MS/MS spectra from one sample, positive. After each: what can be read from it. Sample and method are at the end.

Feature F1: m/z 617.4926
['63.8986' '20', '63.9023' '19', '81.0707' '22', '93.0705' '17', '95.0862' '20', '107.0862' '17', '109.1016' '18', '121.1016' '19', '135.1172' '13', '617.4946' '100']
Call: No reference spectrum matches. No confident formula. Low-mass fragments fit 109.1016 C8H13+. Eluted at 8.7 min.

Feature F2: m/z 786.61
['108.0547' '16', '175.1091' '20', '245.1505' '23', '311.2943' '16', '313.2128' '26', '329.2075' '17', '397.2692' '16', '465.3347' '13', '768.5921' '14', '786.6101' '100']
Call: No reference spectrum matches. No confident formula. Eluted at 8.7 min.

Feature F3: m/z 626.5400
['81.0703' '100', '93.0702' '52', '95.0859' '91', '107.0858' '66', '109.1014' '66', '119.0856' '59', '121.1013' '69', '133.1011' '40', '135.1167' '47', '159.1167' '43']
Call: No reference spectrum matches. No confident formula. Low-mass fragments fit 107.0858 C8H11+, 95.0859 C7H11+, 81.0703 C6H9+. Eluted at 8.7 min.

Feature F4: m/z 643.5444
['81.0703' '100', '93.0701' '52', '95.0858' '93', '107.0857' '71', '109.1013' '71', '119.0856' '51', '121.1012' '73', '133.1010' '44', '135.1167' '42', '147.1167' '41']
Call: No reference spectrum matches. No confident formula. Low-mass fragments fit 107.0857 C8H11+, 95.0858 C7H11+, 81.0703 C6H9+. Eluted at 8.7 min.

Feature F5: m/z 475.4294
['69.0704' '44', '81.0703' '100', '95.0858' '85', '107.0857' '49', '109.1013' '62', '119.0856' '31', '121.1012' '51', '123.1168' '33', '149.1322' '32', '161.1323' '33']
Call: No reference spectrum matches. No confident formula. Low-mass fragments fit 109.1013 C8H13+, 95.0858 C7H11+, 81.0703 C6H9+. Eluted at 8.7 min.

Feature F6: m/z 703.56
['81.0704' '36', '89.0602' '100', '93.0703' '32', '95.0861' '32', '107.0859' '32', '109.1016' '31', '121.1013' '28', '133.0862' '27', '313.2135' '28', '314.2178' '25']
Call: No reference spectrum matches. No confident formula. Low-mass fragments fit 107.0859 C8H11+, 89.0602 C4H9O2+, 81.0704 C6H9+. Possible markers: 89.0602 (polyethylene glycol unit). Eluted at 8.7 min.

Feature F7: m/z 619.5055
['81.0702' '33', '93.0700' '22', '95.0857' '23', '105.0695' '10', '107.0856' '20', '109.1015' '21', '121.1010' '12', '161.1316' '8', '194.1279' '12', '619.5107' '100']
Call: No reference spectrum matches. No confident formula. Low-mass fragments fit 95.0857 C7H11+, 93.0700 C7H9+, 81.0702 C6H9+. Eluted at 8.7 min.

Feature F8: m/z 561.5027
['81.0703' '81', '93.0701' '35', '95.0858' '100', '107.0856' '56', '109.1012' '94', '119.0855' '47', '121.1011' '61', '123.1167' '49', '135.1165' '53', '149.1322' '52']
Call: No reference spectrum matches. No confident formula. Low-mass fragments fit 109.1012 C8H13+, 95.0858 C7H11+, 81.0703 C6H9+. Eluted at 8.7 min.

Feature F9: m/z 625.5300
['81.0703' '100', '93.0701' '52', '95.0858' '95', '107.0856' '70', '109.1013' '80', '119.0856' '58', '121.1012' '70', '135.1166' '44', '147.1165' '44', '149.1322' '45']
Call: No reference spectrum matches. No confident formula. Low-mass fragments fit 109.1013 C8H13+, 95.0858 C7H11+, 81.0703 C6H9+. Eluted at 8.7 min.

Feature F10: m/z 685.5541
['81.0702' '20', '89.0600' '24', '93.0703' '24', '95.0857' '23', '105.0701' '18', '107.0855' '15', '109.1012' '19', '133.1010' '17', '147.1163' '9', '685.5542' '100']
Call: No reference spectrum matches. No confident formula. Low-mass fragments fit 95.0857 C7H11+, 93.0703 C7H9+, 89.0600 C4H9O2+. Possible markers: 89.0600 (polyethylene glycol unit). Eluted at 8.7 min.

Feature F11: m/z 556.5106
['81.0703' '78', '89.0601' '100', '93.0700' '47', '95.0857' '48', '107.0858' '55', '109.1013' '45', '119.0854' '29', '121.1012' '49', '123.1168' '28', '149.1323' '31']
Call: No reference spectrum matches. No confident formula. Low-mass fragments fit 107.0858 C8H11+, 89.0601 C4H9O2+, 81.0703 C6H9+. Possible markers: 89.0601 (polyethylene glycol unit). Eluted at 8.8 min.

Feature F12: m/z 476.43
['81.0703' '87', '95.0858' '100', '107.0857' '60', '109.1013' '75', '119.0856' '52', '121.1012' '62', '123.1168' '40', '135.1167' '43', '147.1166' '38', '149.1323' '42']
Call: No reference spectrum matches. No confident formula. Low-mass fragments fit 109.1013 C8H13+, 95.0858 C7H11+, 81.0703 C6H9+. Eluted at 8.8 min.

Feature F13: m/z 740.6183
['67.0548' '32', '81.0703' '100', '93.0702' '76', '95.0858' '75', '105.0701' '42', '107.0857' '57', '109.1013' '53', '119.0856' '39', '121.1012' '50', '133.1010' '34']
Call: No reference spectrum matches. No confident formula. Low-mass fragments fit 95.0858 C7H11+, 93.0702 C7H9+, 81.0703 C6H9+. Eluted at 8.8 min.

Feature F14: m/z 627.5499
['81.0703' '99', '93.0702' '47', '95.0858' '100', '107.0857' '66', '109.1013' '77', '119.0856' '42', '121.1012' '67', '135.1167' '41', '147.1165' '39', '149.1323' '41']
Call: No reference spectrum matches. No confident formula. Low-mass fragments fit 109.1013 C8H13+, 95.0858 C7H11+, 81.0703 C6H9+. Eluted at 8.8 min.

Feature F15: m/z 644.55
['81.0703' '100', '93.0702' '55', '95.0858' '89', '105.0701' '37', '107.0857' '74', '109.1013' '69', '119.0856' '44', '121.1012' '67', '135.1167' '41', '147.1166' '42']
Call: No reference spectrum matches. No confident formula. Low-mass fragments fit 107.0857 C8H11+, 95.0858 C7H11+, 81.0703 C6H9+. Eluted at 8.8 min.

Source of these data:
Species: Euphorbiaceae
Instrument: Q-Exactive Plus
Study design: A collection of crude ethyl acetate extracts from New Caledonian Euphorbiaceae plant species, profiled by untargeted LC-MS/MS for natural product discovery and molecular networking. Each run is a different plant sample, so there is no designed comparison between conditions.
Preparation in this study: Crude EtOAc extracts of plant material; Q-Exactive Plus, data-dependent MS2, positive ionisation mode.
Material: plant crude extract
Setting: New Caledonia
Method: Q-Exactive Plus, ddMS2, positive mode
Extract: ethyl acetate
Project: New Caledonian Euphorbiaceae part1
Keywords: euphorbiaceae, new-caledonia
